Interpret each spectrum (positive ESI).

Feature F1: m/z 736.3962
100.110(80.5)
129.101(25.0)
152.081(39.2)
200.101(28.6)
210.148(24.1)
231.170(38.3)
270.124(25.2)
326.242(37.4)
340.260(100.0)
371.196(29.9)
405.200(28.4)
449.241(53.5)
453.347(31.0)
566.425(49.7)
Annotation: Small ions: 100.110 C6H14N+. Formula: undetermined. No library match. RT = 449 s

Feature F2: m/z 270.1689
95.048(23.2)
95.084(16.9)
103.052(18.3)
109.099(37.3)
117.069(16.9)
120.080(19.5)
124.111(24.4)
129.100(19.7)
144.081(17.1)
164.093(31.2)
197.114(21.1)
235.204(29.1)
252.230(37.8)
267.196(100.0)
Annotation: Precursor loses C6H10O4 to 124.111. Tentative composition C14H24NO4+. Another ion of the same compound would help confirm this. RT = 441 s

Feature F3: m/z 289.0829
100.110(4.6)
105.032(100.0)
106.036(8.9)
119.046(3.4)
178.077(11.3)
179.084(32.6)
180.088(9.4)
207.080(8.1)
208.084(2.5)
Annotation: Ion C17H14NaO3+, likely [M+Na]+ of C17H14O3; structure open. Another ion of the same compound would help confirm this. RT = 511 s

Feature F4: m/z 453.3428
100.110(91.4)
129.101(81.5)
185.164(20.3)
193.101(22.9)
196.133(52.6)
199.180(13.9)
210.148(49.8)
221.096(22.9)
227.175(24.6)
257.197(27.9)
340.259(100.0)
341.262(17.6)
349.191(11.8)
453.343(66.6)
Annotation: Tentative composition C24H45N4O4+. The call may need more than this one scan. RT = 496 s.
Structure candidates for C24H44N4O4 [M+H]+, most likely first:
O=C1CCCCC(=O)NCCCCCCNC(=O)CCCCC(=O)NCCCCCCN1 (0.20)
other (0.80)

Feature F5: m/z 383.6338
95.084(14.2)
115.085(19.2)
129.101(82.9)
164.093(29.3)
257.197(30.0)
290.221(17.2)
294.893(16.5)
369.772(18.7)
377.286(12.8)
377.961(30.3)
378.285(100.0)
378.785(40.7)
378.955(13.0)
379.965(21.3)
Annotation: Small ions: 115.085 C5H11N2O+. Formula: undetermined. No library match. RT = 419 s

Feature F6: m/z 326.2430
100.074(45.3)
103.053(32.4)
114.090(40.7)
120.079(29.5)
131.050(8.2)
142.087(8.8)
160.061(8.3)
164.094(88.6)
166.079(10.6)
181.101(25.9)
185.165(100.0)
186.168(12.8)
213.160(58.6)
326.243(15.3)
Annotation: Small ions: 142.087 C7H12NO2+. Ranked ion formulas (unconfirmed): C17H32N3O3+, score 0.17. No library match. RT = 478 s

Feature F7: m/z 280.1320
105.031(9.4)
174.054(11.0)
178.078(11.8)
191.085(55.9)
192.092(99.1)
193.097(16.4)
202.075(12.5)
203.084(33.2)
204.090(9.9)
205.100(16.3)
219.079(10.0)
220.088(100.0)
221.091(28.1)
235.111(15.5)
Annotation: Likely calcium adduct ion: CaC12H25O3Na+. RT = 485 s

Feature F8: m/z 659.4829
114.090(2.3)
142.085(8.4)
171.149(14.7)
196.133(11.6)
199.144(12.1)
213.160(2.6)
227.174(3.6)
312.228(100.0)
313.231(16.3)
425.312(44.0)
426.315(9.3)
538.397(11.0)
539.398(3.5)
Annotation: Fragments: 199.144 C10H19N2O2+, 196.133 C11H18NO2+, 171.149 C9H19N2O+, 142.085 C7H12NO2+. Tentatively Rhabdopeptide L, CNC(C(=O)NC(C(=O)NC(C(=O)N(C)C(C(=O)N(C)C(C(=O)NCCc1ccccc1)C(C)C)C(C)C)C(C)C)C(C)C)C(C)C or a related isomer (C36H62N6O5, [M+H]+). Likely class: Carboxylic acids and derivatives. RT = 470 s.
Structure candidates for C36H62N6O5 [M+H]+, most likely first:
CC(C)C(N)C(=O)NC(C(=O)N(C)C(C(=O)N(C)C(C(=O)N(C)C(C(=O)NCCc1ccccc1)C(C)C)C(C)C)C(C)C)C(C)C (in silico) (0.08)
Rhabdopeptide L, CNC(C(=O)NC(C(=O)NC(C(=O)N(C)C(C(=O)N(C)C(C(=O)NCCc1ccccc1)C(C)C)C(C)C)C(C)C)C(C)C)C(C)C (0.05)
other (0.87)

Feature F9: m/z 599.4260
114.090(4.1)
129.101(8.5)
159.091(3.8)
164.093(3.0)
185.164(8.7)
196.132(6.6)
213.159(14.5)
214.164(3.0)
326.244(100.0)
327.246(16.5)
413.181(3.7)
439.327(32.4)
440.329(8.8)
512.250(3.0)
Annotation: Fragments: 213.159 C11H21N2O2+, 196.132 C11H18NO2+, 185.164 C10H21N2O+, 114.090 C6H12NO+. Tentatively Rhabdopeptide I, CNC(C(=O)NC(C(=O)N(C)C(C(=O)N(C)C(C(=O)NCCc1c[nH]c2ccccc12)C(C)C)C(C)C)C(C)C)C(C)C or a related isomer (C33H54N6O4, [M+H]+). RT = 432 s.
Structure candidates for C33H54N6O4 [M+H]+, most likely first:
Rhabdopeptide I, CNC(C(=O)NC(C(=O)N(C)C(C(=O)N(C)C(C(=O)NCCc1c[nH]c2ccccc12)C(C)C)C(C)C)C(C)C)C(C)C (0.52)
CC(C)C(N)C(=O)N(C)C(C(=O)N(C)C(C(=O)N(C)C(C(=O)NCCc1c[nH]c2ccccc12)C(C)C)C(C)C)C(C)C (in silico) (0.03)
other (0.45)

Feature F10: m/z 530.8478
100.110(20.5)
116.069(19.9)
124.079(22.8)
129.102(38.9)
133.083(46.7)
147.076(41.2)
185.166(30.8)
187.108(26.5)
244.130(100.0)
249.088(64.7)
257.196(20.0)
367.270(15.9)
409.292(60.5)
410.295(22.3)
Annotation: Small ions: 116.069 C5H10NO2+, 100.110 C6H14N+. Formula: undetermined. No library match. RT = 463 s

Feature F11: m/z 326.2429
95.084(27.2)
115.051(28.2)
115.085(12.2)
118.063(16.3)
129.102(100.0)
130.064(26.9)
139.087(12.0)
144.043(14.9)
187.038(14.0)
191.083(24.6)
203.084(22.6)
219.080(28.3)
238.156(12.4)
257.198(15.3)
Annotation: Small ions: 139.087 C7H11N2O+, 115.085 C5H11N2O+. Ranked ion formulas (unconfirmed): C17H32N3O3+, score 0.17. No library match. RT = 433 s

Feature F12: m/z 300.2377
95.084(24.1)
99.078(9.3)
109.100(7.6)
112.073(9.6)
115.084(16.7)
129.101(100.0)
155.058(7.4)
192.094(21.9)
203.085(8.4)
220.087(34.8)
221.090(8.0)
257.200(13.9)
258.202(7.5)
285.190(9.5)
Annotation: Small ions: 115.084 C5H11N2O+. Formula: undetermined. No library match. RT = 446 s

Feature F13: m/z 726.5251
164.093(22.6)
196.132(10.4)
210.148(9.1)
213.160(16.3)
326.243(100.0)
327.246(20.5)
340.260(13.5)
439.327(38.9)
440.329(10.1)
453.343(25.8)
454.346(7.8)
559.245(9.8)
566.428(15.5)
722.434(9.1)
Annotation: Fragment formulas: 210.148 C12H20NO2+, 196.132 C11H18NO2+. Ion C40H68N7O5+, likely [M+H]+ of C40H67N7O5; structure open. RT = 488 s

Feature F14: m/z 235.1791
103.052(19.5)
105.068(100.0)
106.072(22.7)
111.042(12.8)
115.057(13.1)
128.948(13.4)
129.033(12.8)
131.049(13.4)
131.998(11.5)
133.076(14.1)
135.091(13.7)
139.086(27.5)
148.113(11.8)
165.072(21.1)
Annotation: Ranked ion formulas (unconfirmed): C14H23N2O+, score 0.35. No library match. RT = 518 s

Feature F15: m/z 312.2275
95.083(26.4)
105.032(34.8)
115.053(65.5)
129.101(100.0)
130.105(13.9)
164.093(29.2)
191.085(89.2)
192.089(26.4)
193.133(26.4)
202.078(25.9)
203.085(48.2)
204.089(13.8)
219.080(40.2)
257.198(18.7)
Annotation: Formula: undetermined. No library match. RT = 432 s

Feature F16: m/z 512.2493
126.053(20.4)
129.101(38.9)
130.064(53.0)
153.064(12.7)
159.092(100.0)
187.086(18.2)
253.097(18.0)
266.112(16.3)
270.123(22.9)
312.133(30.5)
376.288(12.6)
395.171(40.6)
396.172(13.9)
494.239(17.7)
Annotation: Precursor loses H2O to 494.239. Formula: undetermined. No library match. RT = 454 s

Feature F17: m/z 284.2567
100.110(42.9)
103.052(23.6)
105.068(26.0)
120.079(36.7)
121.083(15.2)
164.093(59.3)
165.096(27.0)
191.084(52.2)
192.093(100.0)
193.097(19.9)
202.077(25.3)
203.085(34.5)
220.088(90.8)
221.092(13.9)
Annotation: Composition C17H34NO2+; not identified further. A better scan would help confirm this. Some main peaks are unassigned, so the spectrum may be mixed. RT = 463 s

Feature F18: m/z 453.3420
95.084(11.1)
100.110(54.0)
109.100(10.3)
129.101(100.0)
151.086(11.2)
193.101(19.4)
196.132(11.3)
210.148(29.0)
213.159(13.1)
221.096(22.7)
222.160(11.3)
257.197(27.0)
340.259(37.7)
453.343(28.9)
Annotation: Small ions: 100.110 C6H14N+. Ranked ion formulas (unconfirmed): C24H45N4O4+, score 0.13. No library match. RT = 458 s

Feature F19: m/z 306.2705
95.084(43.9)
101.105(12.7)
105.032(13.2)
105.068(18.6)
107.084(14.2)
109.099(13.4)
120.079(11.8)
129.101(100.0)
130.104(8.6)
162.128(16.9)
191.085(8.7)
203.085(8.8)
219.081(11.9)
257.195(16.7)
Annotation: Small ions: 101.105 C5H13N2+. Formula: undetermined. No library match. RT = 427 s

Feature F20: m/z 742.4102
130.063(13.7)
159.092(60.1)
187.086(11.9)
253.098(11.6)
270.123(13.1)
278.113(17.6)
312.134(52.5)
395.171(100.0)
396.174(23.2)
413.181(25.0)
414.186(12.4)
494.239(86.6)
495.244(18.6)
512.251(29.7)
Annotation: Formula: undetermined. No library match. RT = 435 s

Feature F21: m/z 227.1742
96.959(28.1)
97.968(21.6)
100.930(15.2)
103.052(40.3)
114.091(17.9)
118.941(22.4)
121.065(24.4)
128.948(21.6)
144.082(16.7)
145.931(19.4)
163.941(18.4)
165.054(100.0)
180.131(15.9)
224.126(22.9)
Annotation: Tentative composition C12H23N2O2+. The call may need more than this one scan. Some main peaks are unassigned, so the spectrum may be mixed. RT = 498 s

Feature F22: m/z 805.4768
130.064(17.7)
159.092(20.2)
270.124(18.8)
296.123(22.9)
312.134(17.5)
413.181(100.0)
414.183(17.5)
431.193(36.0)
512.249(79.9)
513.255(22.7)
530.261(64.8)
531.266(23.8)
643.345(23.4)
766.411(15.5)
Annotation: Tentative composition C39H65N8O10+. Another ion of the same compound would help confirm this. RT = 472 s

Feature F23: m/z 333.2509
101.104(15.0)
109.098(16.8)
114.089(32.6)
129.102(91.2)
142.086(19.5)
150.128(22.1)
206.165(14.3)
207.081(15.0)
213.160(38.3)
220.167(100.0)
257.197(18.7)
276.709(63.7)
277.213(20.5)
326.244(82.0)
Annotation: Formula: undetermined. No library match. RT = 504 s

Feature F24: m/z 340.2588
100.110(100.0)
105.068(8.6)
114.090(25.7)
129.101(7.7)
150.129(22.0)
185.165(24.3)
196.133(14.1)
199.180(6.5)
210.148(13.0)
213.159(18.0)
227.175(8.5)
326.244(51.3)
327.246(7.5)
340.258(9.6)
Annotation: Small ions: 100.110 C6H14N+. Ranked ion formulas (unconfirmed): C18H34N3O3+, score 0.19. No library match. RT = 502 s

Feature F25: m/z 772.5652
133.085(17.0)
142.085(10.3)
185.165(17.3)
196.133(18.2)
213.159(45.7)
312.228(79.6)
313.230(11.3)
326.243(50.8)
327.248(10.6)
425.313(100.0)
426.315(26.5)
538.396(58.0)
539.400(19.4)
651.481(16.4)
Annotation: Assigned ions: 213.159 C11H21N2O2+, 196.133 C11H18NO2+, 185.165 C10H21N2O+, 142.085 C7H12NO2+. Tentatively CNC(C(=O)NC(C(=O)N(C)C(C(=O)NC(C(=O)N(C)C(C(=O)N(C)C(C(=O)NCCc1ccccc1)C(C)C)C(C)C)C(C)C)C(C)C)C(C)C)C(C)C or a related isomer (C42H73N7O6, [M+H]+). RT = 502 s.
Structure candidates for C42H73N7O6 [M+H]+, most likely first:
CNC(C(=O)NC(C(=O)N(C)C(C(=O)NC(C(=O)N(C)C(C(=O)N(C)C(C(=O)NCCc1ccccc1)C(C)C)C(C)C)C(C)C)C(C)C)C(C)C)C(C)C (0.15)
CC(C)C(N)C(=O)N(C)C(C(=O)NC(C(=O)N(C)C(C(=O)N(C)C(C(=O)N(C)C(C(=O)NCCc1ccccc1)C(C)C)C(C)C)C(C)C)C(C)C)C(C)C (in silico) (0.05)
other (0.80)

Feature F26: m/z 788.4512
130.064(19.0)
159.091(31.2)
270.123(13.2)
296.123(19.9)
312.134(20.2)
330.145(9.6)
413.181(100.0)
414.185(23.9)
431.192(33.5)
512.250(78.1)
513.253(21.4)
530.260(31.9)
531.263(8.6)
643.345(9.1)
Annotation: Peaks explained: 159.091 C10H11N2+, 130.064 C9H8N+. Ion C39H62N7O10+, likely [M+H]+ of C39H61N7O10; structure open. RT = 469 s

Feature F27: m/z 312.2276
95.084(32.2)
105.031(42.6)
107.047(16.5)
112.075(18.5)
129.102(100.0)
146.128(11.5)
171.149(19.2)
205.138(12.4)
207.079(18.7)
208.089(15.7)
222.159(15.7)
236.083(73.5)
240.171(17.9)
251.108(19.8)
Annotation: Small ions: 146.128 C6H16N3O+. Formula: undetermined. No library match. RT = 471 s

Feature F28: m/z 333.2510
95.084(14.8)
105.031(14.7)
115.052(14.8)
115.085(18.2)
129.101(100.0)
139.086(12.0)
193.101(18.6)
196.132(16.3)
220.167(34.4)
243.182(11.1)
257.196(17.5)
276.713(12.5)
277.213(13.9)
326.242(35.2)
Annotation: Small ions: 115.085 C5H11N2O+. Formula: undetermined. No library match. RT = 453 s

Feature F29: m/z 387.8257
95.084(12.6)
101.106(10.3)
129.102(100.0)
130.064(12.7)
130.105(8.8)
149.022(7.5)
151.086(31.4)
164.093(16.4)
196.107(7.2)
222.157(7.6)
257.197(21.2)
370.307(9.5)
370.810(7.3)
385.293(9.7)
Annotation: Small ions: 101.106 C5H13N2+. Formula: undetermined. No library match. RT = 445 s

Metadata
Sample origin: Xenorhabdus
Mass spectrometer: impact
Preparation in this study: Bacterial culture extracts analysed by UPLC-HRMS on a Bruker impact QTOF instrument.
Data set: Xenorhabdus Photorhabdus GoetheUni
